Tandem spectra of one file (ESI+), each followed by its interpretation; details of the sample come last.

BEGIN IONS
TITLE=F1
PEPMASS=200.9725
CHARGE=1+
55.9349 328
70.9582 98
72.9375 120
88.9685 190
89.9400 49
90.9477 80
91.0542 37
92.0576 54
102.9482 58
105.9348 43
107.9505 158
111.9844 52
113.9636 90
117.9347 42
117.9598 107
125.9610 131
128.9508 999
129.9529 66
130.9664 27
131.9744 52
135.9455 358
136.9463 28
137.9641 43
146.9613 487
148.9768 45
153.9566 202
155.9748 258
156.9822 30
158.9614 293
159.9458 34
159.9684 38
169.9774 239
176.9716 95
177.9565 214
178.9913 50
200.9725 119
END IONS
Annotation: Reads as inorganic or metal-containing ion. Confidence 0.80. Retention 2.0 min.

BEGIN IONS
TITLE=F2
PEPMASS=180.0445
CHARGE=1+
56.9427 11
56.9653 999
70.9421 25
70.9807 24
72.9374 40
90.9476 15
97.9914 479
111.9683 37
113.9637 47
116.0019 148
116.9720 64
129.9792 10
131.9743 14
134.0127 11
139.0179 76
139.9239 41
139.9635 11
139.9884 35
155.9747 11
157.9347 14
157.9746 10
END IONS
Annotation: Probably not a sample metabolite as such: calcium adduct ion, CaC6H10N3O+. Confidence 0.94. Retention 2.0 min.

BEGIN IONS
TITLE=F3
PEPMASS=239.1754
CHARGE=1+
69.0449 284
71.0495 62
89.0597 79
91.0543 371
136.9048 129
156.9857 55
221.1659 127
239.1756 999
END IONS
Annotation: Likely formula C13H22N2O2 ([M+H]+, ion C13H23N2O2+). Confidence 0.79. Retention 2.0 min.

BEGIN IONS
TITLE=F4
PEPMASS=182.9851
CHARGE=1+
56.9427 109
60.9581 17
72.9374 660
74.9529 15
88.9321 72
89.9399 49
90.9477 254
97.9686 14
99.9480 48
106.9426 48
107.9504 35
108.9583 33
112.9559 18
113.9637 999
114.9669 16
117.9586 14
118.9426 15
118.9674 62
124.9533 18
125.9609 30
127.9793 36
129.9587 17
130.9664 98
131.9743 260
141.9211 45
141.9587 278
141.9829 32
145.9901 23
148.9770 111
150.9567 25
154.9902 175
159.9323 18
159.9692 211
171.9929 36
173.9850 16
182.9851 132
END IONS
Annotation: Reads as inorganic or metal-containing ion. Confidence 0.80. Retention 2.1 min.

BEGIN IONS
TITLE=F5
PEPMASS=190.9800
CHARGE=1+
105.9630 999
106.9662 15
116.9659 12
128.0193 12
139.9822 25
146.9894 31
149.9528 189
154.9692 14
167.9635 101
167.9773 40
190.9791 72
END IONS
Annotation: Reads as inorganic or metal-containing ion. Confidence 0.80. Retention 2.1 min.

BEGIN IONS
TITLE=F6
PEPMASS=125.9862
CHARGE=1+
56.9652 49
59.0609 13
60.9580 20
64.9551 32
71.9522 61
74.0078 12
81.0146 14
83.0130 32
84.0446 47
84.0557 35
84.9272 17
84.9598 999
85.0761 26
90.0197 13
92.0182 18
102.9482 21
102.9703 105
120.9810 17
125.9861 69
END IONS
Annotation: Probably not a sample metabolite as such: calcium adduct ion, CaC3H4NO2+. Confidence 0.65. Retention 2.1 min.

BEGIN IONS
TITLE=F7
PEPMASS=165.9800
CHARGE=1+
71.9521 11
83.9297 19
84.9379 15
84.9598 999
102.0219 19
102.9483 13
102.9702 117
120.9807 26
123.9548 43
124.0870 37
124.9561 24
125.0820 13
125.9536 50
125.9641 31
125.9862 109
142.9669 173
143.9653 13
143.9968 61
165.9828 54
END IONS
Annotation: Reads as inorganic or metal-containing ion. Confidence 0.80. Retention 2.1 min.

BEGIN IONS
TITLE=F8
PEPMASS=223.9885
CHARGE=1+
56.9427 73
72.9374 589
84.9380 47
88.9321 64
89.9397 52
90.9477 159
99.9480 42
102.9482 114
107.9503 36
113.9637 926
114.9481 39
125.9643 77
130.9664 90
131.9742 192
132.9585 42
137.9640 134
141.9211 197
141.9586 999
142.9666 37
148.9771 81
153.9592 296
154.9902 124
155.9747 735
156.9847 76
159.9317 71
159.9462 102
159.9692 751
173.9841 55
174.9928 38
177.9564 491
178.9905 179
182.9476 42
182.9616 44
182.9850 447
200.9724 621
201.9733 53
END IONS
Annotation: Reads as inorganic or metal-containing ion. Confidence 0.80. Retention 2.1 min.

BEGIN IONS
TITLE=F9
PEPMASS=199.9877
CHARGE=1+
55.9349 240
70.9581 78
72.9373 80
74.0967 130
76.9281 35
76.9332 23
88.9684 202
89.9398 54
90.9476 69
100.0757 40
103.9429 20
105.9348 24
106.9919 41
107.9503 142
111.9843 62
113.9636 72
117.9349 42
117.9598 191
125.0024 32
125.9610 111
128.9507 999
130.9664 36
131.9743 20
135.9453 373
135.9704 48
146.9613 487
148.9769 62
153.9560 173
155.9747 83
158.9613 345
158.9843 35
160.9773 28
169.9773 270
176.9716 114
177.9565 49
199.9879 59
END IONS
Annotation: Reads as inorganic or metal-containing ion. Confidence 0.80. Retention 2.1 min.

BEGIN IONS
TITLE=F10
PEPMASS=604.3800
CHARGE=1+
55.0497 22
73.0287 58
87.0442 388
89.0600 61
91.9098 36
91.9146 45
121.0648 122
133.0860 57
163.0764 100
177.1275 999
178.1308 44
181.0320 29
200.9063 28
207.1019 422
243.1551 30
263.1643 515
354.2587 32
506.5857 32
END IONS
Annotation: [M+NH4]+ of C34H50O8, probably Cc1cc(CCC(=O)OCCOCCOCCOC(=O)CCc2cc(C)c(O)c(C(C)(C)C)c2)cc(C(C)(C)C)c1O. Class: Benzene and substituted derivatives. Confidence 0.84. Retention 2.1 min.
Chance of each structure for C34H50O8 [M+NH4]+: Cc1cc(CCC(=O)OCCOCCOCCOC(=O)CCc2cc(C)c(O)c(C(C)(C)C)c2)cc(C(C)(C)C)c1O 84% | other 16%

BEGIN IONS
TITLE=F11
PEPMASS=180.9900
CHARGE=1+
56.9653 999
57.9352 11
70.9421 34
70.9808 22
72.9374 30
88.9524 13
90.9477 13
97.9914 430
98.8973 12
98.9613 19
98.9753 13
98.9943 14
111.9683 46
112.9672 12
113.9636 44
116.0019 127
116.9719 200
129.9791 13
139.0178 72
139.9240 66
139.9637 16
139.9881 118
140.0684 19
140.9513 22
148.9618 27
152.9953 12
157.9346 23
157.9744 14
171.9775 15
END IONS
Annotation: Reads as inorganic or metal-containing ion. Confidence 0.80. Retention 2.1 min.

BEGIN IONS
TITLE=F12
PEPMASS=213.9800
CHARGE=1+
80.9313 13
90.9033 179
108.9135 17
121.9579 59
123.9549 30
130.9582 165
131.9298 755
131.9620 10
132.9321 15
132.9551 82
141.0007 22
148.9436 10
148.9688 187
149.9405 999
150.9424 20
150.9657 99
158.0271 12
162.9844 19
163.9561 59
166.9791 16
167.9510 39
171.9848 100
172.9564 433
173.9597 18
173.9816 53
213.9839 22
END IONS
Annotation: Reads as inorganic or metal-containing ion. Confidence 0.80. Retention 2.2 min.

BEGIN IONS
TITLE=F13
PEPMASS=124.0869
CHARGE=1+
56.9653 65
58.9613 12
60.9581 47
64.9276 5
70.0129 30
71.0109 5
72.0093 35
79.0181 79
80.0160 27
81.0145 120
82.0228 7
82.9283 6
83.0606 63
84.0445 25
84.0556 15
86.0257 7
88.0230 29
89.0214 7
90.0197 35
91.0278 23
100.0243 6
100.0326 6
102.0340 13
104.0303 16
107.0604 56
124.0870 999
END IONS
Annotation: Ion formula probably C6H10N3+. Retention 2.2 min.

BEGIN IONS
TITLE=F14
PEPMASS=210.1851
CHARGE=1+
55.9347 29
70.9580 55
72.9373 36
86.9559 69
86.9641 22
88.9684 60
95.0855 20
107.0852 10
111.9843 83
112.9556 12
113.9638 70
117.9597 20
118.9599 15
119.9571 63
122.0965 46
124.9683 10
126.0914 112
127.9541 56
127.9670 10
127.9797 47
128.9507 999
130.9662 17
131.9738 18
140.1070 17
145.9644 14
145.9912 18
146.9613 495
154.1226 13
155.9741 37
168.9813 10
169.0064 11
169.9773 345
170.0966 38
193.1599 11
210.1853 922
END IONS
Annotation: Reads as inorganic or metal-containing ion. Confidence 0.80. Retention 2.3 min.

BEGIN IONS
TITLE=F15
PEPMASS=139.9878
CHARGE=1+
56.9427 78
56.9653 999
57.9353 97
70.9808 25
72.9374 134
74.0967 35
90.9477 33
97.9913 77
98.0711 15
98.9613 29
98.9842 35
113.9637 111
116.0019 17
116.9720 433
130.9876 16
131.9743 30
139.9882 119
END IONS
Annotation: Reads as inorganic or metal-containing ion. Confidence 0.80. Retention 2.3 min.

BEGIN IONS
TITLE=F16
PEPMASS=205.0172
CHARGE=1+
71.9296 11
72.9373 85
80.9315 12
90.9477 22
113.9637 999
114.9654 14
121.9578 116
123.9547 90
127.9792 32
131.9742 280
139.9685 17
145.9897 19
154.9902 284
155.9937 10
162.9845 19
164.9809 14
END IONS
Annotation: Reads as inorganic or metal-containing ion. Confidence 0.80. Retention 2.3 min.

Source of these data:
MS platform: Q Exactive
Study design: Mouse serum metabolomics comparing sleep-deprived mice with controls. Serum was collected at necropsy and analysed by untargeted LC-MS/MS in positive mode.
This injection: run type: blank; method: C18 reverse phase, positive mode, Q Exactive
Data set: ONR Primary - plasma
